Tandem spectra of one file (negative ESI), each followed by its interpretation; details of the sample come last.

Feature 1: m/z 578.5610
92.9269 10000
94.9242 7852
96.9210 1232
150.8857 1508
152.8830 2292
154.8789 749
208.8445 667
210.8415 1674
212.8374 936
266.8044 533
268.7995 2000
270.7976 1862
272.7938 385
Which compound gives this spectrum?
Likely inorganic or metal-containing ion.

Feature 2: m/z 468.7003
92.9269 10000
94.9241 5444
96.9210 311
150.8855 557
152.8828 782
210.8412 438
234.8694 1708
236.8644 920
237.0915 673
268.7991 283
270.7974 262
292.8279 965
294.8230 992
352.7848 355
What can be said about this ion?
Likely inorganic or metal-containing ion.

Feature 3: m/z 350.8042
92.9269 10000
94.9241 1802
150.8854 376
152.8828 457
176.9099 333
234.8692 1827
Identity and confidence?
Likely inorganic or metal-containing ion.

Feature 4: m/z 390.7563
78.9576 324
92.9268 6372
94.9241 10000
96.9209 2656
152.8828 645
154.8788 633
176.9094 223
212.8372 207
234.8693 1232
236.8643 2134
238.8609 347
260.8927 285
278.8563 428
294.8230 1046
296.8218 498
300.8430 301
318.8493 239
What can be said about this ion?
Likely inorganic or metal-containing ion.

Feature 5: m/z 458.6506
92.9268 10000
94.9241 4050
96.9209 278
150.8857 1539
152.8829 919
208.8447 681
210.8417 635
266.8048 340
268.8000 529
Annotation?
Likely inorganic or metal-containing ion.

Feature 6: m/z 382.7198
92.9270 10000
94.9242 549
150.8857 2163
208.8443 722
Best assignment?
Likely inorganic or metal-containing ion.

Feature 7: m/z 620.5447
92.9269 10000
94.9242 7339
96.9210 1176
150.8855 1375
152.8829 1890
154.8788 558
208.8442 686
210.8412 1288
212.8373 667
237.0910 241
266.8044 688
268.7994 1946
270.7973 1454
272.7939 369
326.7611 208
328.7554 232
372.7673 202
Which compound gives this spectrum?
Likely inorganic or metal-containing ion.

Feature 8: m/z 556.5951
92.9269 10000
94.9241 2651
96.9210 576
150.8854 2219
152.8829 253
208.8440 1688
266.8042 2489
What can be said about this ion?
Likely inorganic or metal-containing ion.

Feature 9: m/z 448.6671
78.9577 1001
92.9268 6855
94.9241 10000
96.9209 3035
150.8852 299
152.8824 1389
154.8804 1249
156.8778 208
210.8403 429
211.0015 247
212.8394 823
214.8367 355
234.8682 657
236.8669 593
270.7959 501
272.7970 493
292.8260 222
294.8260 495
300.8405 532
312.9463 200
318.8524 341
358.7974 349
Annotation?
Likely inorganic or metal-containing ion.

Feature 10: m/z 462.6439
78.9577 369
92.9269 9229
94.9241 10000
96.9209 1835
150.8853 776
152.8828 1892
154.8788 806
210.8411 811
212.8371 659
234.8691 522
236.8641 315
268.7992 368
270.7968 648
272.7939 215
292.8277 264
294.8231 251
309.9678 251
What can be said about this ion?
Likely inorganic or metal-containing ion.

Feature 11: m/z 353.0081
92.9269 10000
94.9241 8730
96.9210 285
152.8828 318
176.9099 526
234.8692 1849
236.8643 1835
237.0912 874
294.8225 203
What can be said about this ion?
Likely inorganic or metal-containing ion.

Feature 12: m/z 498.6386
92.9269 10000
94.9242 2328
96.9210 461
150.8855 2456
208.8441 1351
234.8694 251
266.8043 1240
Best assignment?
Likely inorganic or metal-containing ion.

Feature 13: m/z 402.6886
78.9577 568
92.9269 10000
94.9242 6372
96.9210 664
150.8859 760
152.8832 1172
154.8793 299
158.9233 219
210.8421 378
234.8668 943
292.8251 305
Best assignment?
Likely inorganic or metal-containing ion.

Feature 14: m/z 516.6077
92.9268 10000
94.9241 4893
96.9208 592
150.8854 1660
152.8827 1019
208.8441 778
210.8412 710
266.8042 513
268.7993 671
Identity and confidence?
Likely inorganic or metal-containing ion.

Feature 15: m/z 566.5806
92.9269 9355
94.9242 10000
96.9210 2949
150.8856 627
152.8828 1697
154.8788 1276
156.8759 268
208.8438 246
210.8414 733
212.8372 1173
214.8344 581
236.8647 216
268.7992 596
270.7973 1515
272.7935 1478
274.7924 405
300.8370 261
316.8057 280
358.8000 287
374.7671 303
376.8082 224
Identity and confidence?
Likely inorganic or metal-containing ion.

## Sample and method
Species named by the depositors: Rattus norvegicus
Acquired on: Thermo Q Exactive HF-X Orbitrap
Method: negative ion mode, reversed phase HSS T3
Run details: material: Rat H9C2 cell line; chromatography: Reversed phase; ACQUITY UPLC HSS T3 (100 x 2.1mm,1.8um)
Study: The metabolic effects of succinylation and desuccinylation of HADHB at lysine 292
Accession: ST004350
